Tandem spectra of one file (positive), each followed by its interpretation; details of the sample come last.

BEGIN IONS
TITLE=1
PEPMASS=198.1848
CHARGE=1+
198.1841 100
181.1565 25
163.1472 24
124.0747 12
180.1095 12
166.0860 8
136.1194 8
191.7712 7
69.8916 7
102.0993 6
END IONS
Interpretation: Composition C12H24NO+; not identified further. Elutes at 6.4 min.

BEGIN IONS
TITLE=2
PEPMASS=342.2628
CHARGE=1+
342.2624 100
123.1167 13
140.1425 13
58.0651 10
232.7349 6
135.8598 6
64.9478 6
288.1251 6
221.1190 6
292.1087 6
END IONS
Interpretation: Tentative composition C19H36NO4+. Elutes at 8.2 min.

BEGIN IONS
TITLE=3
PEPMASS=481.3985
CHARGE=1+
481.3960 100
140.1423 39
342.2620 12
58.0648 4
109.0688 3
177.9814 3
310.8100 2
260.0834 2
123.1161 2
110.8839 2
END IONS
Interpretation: Low-mass fragments fit 140.1423 C9H18N+, 123.1161 C9H15+, 58.0648 C3H8N+. Tentative formulas, best first: C28H53N2O4+ (score 0.19, explains 46%). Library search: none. Elutes at 9.4 min.

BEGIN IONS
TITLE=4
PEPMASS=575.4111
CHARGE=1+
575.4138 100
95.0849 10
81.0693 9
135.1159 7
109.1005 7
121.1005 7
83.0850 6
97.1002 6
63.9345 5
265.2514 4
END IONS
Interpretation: Ion C29H60NaO9+, likely [M+Na]+ of C29H60O9; structure open. This ion alone may not settle the call. Estimated probability 0.77. Elutes at 10.5 min.
Peak formulas, by exact mass: m/z 81.0693 C6H9+; m/z 83.0850 C6H11+; m/z 95.0849 C7H11+; m/z 97.1002 C7H13+; m/z 109.1005 C8H13+; m/z 121.1005 C9H13+; m/z 135.1159 C10H15+; m/z 265.2514 C18H33O+; m/z 575.4138 C29H60NaO9+ (precursor)

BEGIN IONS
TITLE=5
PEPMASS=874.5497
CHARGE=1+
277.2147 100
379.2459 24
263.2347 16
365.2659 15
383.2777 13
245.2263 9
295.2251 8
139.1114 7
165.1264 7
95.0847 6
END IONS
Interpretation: Low-mass fragments fit 139.1114 C9H15O+, 95.0847 C7H11+. No confident formula. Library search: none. Elutes at 10.9 min.

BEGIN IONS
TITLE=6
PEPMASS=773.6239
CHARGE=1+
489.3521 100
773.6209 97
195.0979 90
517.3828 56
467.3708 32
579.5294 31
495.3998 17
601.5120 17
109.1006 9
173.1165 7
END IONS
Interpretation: Ion C46H86NaO7+, likely [M+Na]+ of C46H86O7; structure open. Class: Glycerolipids. Estimated probability 0.77. Elutes at 11.3 min.
Peak formulas, by exact mass: m/z 109.1006 C8H13+; m/z 173.1165 C9H17O3+; m/z 195.0979 C9H16NaO3+; m/z 489.3521 C28H50NaO5+; m/z 517.3828 C30H54NaO5+; m/z 773.6209 C46H86NaO7+ (precursor)

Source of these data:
Instrument: LTQ Orbitrap Elite
Run type: blank
Project: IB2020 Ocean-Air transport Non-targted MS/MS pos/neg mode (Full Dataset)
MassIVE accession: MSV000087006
